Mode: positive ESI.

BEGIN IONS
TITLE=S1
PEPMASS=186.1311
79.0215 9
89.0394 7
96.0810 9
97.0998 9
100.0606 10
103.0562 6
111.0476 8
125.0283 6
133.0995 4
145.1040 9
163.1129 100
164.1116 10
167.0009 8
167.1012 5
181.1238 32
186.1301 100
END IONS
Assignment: Low-mass fragments fit 96.0810 C6H10N+. RT 136 s.

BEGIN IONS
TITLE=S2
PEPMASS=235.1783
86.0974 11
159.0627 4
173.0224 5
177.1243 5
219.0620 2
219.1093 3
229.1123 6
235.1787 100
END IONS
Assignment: Composition C14H23N2O+; not identified further. A better scan would help confirm this. RT 149 s.

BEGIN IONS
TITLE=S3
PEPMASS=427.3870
311.2955 2
324.3249 100 C21H42NO+
325.3272 19
326.3286 8
427.3876 21 C25H51N2O3+ precursor
END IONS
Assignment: Tentatively carboxymethyl-dimethyl-[3-(octadecanoylamino)propyl]azanium, CCCCCCCCCCCCCCCCCC(=O)NCCC[N+](C)(C)CC(=O)[O-] or a related isomer (C25H50N2O3, [M+H]+). Estimated probability 0.69. RT 173 s.
Chance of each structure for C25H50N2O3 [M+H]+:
  69% carboxymethyl-dimethyl-[3-(octadecanoylamino)propyl]azanium, CCCCCCCCCCCCCCCCCC(=O)NCCC[N+](C)(C)CC(=O)[O-]
  6% CC(C)CCCCCCCCCCCCCCC(=O)NCCC[N+](C)(C)CC(=O)[O-]
  25% something else

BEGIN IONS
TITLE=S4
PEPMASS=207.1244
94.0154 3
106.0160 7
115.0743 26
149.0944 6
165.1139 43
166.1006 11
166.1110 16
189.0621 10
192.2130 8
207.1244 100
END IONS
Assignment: Losses from the precursor: C2H2O to 165.1139. Formula candidates: C10H15N4O+, score 0.56. RT 188 s.

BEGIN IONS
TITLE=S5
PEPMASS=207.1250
124.0875 7 C6H10N3+ loss of C4H5NO
125.0724 8
140.0764 8
141.8751 1
165.1124 32 C8H13N4+ loss of C2H2O
166.0922 11
166.1209 9 C8H14N4+•
176.0797 7
207.1241 100 C10H15N4O+ precursor
END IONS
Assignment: Best ion formula, uncertain: C10H15N4O+. This spectrum alone may not be enough to confirm it. Estimated probability 0.61. RT 191 s.

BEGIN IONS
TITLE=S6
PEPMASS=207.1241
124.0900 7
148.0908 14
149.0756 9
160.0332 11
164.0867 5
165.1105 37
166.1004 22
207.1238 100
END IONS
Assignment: Best ion formula, uncertain: C10H15N4O+. A better scan would help confirm this. RT 202 s.

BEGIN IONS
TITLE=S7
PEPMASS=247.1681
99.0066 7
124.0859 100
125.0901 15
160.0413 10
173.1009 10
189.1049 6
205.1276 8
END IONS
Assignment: Best ion formula, uncertain: C16H23O2+. A better scan would help confirm this. Some main peaks are unassigned, so the spectrum may be mixed. RT 233 s.

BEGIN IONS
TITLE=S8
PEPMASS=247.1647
87.0167 3
124.0866 83 C6H10N3+
133.0977 8
148.0822 9
165.1090 23
173.1053 6
174.1111 3
189.1094 20
206.1301 10
207.1440 10
232.1478 7
247.1655 100 C12H19N6+ precursor
END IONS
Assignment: Best ion formula, uncertain: C12H19N6+. A better scan would help confirm this. Estimated probability 0.82. RT 235 s.

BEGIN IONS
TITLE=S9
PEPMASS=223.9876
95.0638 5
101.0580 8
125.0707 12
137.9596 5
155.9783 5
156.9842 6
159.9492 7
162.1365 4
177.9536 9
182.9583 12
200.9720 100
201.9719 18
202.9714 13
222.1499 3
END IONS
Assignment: Likely inorganic or metal-containing ion. Estimated probability 0.80. RT 240 s.

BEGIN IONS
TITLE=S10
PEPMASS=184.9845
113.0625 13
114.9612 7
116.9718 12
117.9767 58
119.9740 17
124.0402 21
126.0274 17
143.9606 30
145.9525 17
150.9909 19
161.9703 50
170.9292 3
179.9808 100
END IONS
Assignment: Likely inorganic or metal-containing ion. Estimated probability 0.80. RT 250 s.

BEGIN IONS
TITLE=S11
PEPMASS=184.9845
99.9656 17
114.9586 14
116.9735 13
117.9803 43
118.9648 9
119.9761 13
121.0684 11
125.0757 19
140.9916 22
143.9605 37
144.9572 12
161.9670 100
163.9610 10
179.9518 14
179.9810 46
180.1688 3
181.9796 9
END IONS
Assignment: Likely inorganic or metal-containing ion. Estimated probability 0.80. RT 251 s.

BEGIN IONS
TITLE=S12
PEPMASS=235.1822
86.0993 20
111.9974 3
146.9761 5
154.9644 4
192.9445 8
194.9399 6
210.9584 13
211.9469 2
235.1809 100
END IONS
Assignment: Best ion formula, uncertain: C14H23N2O+. A better scan would help confirm this. RT 260 s.

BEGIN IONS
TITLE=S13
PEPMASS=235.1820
86.0956 24 C5H12N+
198.1817 4
217.1015 6
224.9504 2
225.0551 7
235.1794 100 C14H23N2O+ precursor
END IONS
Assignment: C14H23N2O+; most likely C14H22N2O as [M+H]+. No structure assigned. A better scan would help confirm this. Estimated probability 0.85. RT 344 s.

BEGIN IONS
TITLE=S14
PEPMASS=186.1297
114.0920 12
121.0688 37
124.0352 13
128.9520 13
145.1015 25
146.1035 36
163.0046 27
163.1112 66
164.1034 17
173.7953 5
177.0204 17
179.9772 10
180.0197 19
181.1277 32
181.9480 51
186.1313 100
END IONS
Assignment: Low-mass fragments fit 145.1015 C11H13+. RT 378 s.

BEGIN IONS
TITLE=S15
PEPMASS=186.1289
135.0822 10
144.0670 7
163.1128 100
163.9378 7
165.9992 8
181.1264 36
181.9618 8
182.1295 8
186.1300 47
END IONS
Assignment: Best ion formula, uncertain: C13H16N+. Some main peaks are unassigned, so the spectrum may be mixed. RT 380 s.

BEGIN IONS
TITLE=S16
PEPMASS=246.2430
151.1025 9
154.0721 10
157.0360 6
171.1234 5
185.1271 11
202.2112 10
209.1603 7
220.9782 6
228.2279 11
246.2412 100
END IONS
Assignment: Best ion formula, uncertain: C14H32NO2+. RT 385 s.

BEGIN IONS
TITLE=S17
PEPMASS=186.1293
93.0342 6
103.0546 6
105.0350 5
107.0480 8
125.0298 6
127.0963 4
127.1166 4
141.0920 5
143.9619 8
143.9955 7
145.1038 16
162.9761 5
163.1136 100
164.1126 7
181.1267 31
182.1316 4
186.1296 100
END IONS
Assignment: Low-mass fragments fit 103.0546 C8H7+. RT 386 s.

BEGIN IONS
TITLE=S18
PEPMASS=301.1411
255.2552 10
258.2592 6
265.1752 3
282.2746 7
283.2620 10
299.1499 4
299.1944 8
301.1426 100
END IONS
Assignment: Composition C16H22NaO4+; not identified further. Another ion of the same compound would help confirm this. RT 409 s.

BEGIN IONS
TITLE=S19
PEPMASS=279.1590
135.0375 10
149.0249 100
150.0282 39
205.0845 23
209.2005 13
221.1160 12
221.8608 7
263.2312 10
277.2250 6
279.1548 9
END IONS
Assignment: Composition C16H23O4+; not identified further. A better scan would help confirm this. Some main peaks are unassigned, so the spectrum may be mixed. RT 410 s.

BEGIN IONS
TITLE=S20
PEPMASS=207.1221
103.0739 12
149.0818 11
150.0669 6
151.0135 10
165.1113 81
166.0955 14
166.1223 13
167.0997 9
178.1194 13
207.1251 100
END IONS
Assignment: Best ion formula, uncertain: C10H15N4O+. A better scan would help confirm this. RT 447 s.

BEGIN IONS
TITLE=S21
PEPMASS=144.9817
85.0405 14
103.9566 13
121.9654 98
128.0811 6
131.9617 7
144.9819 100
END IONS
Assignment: Reads as iron adduct ion (FeC3H7NO2+). Estimated probability 0.95. RT 488 s.

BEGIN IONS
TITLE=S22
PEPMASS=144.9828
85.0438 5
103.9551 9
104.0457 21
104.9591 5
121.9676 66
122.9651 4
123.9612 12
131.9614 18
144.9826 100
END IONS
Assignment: Likely inorganic or metal-containing ion. Estimated probability 0.80. RT 496 s.

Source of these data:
Instrument: maXis
Run type: blank
Study: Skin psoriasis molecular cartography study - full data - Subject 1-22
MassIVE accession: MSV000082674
